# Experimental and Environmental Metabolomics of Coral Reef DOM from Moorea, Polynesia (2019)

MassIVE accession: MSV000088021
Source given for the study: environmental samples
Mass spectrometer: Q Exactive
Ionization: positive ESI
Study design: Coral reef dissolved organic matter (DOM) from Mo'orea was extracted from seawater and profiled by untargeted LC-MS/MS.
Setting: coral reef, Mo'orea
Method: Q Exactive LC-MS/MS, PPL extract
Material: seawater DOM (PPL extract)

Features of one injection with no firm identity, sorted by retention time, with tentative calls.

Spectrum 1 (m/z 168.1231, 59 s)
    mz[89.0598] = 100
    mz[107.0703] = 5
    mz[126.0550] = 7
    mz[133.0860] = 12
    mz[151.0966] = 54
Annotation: Likely Triethylene glycol, OCCOCCOCCO (C6H14O4, [M+NH4]+).
Possible structures for C6H14O4 [M+NH4]+ (probability): Triethylene glycol, OCCOCCOCCO, p=81%; something else, p=19%
Peak formulas, by exact mass: 89.0598 = C4H9O2+ (piece *CCOCCO); 107.0703 = C4H11O3+ (piece *OCCOCCO); 133.0860 = C6H13O3+ loss of H2O + NH3; 151.0966 = C6H15O4+ loss of NH3

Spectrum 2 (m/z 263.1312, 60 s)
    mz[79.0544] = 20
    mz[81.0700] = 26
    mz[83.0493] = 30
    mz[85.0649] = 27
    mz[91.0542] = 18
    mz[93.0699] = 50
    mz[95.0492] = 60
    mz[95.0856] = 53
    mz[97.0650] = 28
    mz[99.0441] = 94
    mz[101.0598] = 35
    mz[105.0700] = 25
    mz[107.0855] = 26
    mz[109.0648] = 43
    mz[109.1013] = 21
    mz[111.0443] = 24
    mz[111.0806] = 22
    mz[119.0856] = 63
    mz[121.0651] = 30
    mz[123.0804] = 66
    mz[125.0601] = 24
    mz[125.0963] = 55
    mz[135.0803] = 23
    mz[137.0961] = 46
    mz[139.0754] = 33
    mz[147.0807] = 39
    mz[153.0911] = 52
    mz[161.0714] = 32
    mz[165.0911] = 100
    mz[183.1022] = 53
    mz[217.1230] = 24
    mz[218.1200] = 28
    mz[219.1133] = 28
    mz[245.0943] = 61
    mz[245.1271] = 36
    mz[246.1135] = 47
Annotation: Candidate ion formulas, none certain: C12H23O4S+, score 0.88. The first would be C12H22O4S as [M+H]+. Under C12H23O4S+: fragment formulas: 183.1022 C10H15O3+, 165.0911 C10H13O2+, 153.0911 C9H13O2+, 147.0807 C10H11O+, 139.0754 C8H11O2+, 137.0961 C9H13O+, 135.0803 C9H11O+, 125.0963 C8H13O+, 125.0601 C7H9O2+, 123.0804 C8H11O+, 121.0651 C8H9O+, 119.0856 C9H11+, 111.0806 C7H11O+, 111.0443 C6H7O2+, 109.1013 C8H13+, 109.0648 C7H9O+, 107.0855 C8H11+, 105.0700 C8H9+, 101.0598 C5H9O2+, 99.0441 C5H7O2+, 97.0650 C6H9O+, 95.0856 C7H11+, 95.0492 C6H7O+, 93.0699 C7H9+, 91.0542 C7H7+, 85.0649 C5H9O+, 83.0493 C5H7O+, 81.0700 C6H9+, 79.0544 C6H7+. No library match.

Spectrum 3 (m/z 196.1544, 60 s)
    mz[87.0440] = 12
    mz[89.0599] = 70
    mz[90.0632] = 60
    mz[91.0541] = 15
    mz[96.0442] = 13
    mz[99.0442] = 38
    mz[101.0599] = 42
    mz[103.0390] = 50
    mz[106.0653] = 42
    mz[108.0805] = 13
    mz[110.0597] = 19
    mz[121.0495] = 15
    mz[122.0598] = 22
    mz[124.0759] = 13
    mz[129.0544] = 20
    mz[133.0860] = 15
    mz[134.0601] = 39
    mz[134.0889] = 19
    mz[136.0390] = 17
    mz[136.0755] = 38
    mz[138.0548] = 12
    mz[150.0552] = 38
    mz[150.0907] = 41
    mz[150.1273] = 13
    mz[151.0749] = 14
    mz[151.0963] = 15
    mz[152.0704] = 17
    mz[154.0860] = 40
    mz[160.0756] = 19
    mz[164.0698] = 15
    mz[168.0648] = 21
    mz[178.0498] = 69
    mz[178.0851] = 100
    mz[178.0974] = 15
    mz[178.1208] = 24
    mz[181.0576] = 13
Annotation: Tentative composition C8H22NO4+. A better scan would help confirm this.
